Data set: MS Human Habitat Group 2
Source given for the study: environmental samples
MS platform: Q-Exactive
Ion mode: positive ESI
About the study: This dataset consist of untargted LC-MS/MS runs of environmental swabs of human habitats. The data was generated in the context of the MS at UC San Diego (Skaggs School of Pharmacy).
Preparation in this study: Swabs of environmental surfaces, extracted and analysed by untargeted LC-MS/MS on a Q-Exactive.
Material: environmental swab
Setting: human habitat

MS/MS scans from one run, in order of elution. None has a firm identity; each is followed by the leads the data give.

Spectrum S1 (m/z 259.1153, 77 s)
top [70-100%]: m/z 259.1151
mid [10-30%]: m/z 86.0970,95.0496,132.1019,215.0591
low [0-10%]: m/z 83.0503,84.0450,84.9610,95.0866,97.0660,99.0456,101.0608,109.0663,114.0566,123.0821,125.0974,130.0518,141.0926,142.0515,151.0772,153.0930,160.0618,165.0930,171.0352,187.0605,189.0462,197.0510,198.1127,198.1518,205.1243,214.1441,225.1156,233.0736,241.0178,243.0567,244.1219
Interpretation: Small ions: 95.0496 C6H7O+, 86.0970 C5H12N+, 84.0450 C4H6NO+. Commonly read as 86.0970 (leucine or isoleucine immonium), 84.0450 (glutamate or glutamine fragment), though other structures fit.

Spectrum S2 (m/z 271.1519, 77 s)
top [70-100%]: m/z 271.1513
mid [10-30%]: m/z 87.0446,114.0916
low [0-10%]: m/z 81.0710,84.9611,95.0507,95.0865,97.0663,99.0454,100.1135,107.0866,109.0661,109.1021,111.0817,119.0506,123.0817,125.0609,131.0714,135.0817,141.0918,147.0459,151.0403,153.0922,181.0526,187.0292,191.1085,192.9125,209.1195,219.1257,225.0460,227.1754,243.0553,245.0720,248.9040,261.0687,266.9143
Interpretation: Small ions: 114.0916 C6H12NO+, 87.0446 C4H7O2+.

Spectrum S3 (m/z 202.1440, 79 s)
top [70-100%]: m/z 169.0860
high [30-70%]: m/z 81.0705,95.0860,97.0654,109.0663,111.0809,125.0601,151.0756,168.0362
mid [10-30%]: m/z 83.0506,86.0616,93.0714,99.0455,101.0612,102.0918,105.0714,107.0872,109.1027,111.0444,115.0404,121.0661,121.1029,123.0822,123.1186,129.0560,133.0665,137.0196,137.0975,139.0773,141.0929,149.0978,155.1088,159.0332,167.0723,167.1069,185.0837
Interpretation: Tentative composition C10H20NO3+. Much of the strong signal is not assigned to this ion.

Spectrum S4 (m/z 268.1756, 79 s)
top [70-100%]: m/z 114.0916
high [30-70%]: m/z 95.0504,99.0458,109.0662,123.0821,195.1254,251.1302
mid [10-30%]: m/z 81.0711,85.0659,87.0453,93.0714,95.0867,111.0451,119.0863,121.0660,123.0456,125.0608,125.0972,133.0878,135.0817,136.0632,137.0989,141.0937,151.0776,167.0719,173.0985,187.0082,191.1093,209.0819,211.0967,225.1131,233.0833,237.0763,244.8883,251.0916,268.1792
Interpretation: Tentative composition C11H26NO6+. A better scan would help confirm this.

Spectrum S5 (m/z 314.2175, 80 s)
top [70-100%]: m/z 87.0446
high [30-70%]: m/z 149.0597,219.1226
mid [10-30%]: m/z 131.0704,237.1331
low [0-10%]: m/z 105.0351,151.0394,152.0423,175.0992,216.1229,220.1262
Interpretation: Small ions: 87.0446 C4H7O2+.

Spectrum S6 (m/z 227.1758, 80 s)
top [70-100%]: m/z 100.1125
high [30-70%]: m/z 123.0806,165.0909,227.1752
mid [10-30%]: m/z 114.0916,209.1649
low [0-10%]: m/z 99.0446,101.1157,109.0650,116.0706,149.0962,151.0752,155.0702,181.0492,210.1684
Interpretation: Ion C12H23N2O2+, likely [M+H]+ of C12H22N2O2; structure open.
Peaks: 227.1752 C12H23N2O2+ precursor; 209.1649 C12H21N2O+ (loss of H2O); 149.0962 C10H13O+ (loss of C2H10N2O); 116.0706 C5H10NO2+ (loss of C7H13N); 114.0916 C6H12NO+ (loss of C6H11NO); 109.0650 C7H9O+ (loss of C5H14N2O); 100.1125 C6H14N+ (loss of C6H9NO2); 99.0446 C5H7O2+ (loss of C7H16N2)
Possible structures for C12H22N2O2 [M+H]+ (probability): 0.36 1,8-diazacyclotetradecane-2,7-dione, O=C1CCCCC(=O)NCCCCCCN1; 0.64 not listed

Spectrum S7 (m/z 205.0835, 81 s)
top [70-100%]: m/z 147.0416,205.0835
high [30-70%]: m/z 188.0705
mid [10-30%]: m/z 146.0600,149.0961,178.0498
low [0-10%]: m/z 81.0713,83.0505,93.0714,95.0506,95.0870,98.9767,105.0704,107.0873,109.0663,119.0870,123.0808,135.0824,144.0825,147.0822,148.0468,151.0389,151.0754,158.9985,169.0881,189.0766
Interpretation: Tentative composition C10H14NaO3+. A better scan would help confirm this.
Peaks: 205.0835 C10H14NaO3+ precursor; 151.0754 C9H11O2+ (loss of CH3NaO); 147.0416 C7H8NaO2+ (loss of C3H6O); 105.0704 C8H9+ (loss of C2H5NaO3)

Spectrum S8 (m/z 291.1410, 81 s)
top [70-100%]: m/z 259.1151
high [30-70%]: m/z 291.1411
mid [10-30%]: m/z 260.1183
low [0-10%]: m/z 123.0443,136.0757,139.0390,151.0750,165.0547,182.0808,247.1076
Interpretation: Tentative composition C11H24NaO7+. Another ion of the same compound would help confirm this.
Peaks: 291.1411 C11H24NaO7+ precursor; 259.1151 C10H20NaO6+ (loss of CH4O); 151.0750 C9H11O2+ (loss of C2H13NaO5); 139.0390 C7H7O3+ (loss of C4H17NaO4); 123.0443 C7H7O2+ (loss of C4H17NaO5)

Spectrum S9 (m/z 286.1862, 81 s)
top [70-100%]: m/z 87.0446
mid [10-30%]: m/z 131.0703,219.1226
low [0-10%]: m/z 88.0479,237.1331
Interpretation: Ion C11H28NO7+, likely [M+NH4]+ of C11H24O7; structure open.
Peaks: 237.1331 C10H21O6+ (loss of CH7NO); 219.1226 C10H19O5+ (loss of CH9NO2); 131.0703 C6H11O3+ (loss of C5H17NO4); 87.0446 C4H7O2+ (loss of C7H21NO5)
Possible structures for C11H24O7 [M+NH4]+ (probability): 0.15 COC(O)COCCOCCOCCOCCO; 0.85 not listed

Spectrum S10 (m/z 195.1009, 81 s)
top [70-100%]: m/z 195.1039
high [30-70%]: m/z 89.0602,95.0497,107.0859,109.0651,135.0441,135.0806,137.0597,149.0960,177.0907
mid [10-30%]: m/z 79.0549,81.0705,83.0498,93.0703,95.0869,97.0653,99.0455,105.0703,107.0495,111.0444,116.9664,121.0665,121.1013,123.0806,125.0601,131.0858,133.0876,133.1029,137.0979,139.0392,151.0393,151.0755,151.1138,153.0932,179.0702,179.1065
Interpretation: Losses from the precursor: H2O to 177.0907, CH2O2 to 149.0960, C2H4O2 to 135.0806, CH2O2 + H2O to 131.0858. Candidate ion formulas, none certain: C11H15O3+ (score 0.87, explains 88%). Under C11H15O3+: peaks explained: 179.0702 C10H11O3+, 177.0907 C11H13O2+, 151.0755 C9H11O2+, 151.0393 C8H7O3+, 149.0960 C10H13O+, 139.0392 C7H7O3+, 137.0597 C8H9O2+, 135.0806 C9H11O+, 135.0441 C8H7O2+, 131.0858 C10H11+, 125.0601 C7H9O2+, 121.1013 C9H13+, 111.0444 C6H7O2+, 109.0651 C7H9O+, 107.0859 C8H11+, 107.0495 C7H7O+, 105.0703 C8H9+, 97.0653 C6H9O+, 95.0497 C6H7O+, 93.0703 C7H9+, 83.0498 C5H7O+, 81.0705 C6H9+, 79.0549 C6H7+. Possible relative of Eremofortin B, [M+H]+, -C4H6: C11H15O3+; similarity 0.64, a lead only.

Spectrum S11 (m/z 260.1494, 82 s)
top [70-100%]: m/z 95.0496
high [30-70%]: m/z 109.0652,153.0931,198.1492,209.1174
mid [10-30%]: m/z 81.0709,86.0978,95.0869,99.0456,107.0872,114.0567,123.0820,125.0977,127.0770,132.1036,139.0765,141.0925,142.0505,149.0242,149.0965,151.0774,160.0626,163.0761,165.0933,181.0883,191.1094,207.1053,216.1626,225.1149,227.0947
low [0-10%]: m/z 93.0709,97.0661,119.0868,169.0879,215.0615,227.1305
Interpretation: Tentative composition C12H22NO5+.

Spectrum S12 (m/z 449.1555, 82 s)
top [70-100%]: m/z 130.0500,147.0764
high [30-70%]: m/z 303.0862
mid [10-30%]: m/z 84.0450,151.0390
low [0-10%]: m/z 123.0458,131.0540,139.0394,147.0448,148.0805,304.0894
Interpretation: Ion C21H25N2O9+, likely [M+H]+ of C21H24N2O9; structure open.
Peaks: 303.0862 C16H15O6+ (loss of C5H10N2O3); 151.0390 C8H7O3+; 147.0764 C5H11N2O3+; 147.0448 C9H7O2+; 139.0394 C7H7O3+; 130.0500 C5H8NO3+; 84.0450 C4H6NO+
Possible structures for C21H24N2O9 [M+H]+ (probability): 0.15 NC(=O)CCC(NCc1c(O)cc(O)c2c1OC(c1ccc(O)c(O)c1)C(O)C2)C(=O)O (in silico); 0.85 not listed

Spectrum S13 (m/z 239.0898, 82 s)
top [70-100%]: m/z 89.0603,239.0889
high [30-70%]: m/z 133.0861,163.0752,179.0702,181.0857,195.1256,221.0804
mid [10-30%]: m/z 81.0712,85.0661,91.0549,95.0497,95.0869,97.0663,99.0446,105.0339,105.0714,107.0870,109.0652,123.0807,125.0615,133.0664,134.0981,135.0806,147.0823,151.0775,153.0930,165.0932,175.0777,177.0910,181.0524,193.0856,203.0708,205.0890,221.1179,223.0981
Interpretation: Tentative composition C10H16NaO5+. A better scan would help confirm this.

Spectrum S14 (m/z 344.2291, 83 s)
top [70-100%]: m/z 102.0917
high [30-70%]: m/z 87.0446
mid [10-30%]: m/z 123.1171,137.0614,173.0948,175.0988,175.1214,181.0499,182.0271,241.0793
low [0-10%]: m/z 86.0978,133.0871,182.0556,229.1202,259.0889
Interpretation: Tentative composition C14H34NO8+. A better scan would help confirm this.
Peaks: 175.0988 C11H13NO+•; 123.1171 C9H15+; 87.0446 C4H7O2+

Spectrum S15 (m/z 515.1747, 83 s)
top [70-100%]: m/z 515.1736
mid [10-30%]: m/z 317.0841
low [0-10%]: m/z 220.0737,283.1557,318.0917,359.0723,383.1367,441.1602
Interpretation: Ion C21H32NaO13+, likely [M+Na]+ of C21H32O13; structure open. Likely class: Organooxygen compounds.
Peaks: 515.1736 C21H32NaO13+ precursor; 441.1602 C17H29O13+ (loss of C4H3Na); 317.0841 C11H18NaO9+ (loss of C10H14O4); 220.0737 C12H12O4+•

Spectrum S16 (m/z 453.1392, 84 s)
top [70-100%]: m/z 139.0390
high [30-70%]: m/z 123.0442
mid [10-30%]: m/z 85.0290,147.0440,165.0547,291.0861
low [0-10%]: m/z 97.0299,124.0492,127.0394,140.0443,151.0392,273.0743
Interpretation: Tentatively Catechin 7-O-glucopyranoside, OCC1OC(Oc2cc(O)c3c(c2)OC(c2ccc(O)c(O)c2)C(O)C3)C(O)C(O)C1O or a related isomer (C21H24O11, [M+H]+). Likely class: Flavonoids.
Peaks: 291.0861 C15H15O6+ (loss of C6H10O5); 165.0547 C9H9O3+; 151.0392 C8H7O3+; 147.0440 C9H7O2+; 139.0390 C7H7O3+; 127.0394 C6H7O3+; 123.0442 C7H7O2+; 85.0290 C4H5O2+
Possible structures for C21H24O11 [M+H]+ (probability): 0.50 Catechin 7-O-glucopyranoside, OCC1OC(Oc2cc(O)c3c(c2)OC(c2ccc(O)c(O)c2)C(O)C3)C(O)C(O)C1O; 0.17 Catechin-5-O-glucoside, OCC1OC(Oc2cc(O)cc3c2CC(O)C(c2ccc(O)c(O)c2)O3)C(O)C(O)C1O; 0.07 Catechin 4'-O-glucopyranoside, OCC1OC(Oc2ccc(C3Oc4cc(O)cc(O)c4CC3O)cc2O)C(O)C(O)C1O; 0.05 Catechin 3'-glucoside, OCC1OC(Oc2cc(C3Oc4cc(O)cc(O)c4CC3O)ccc2O)C(O)C(O)C1O; 0.21 not listed
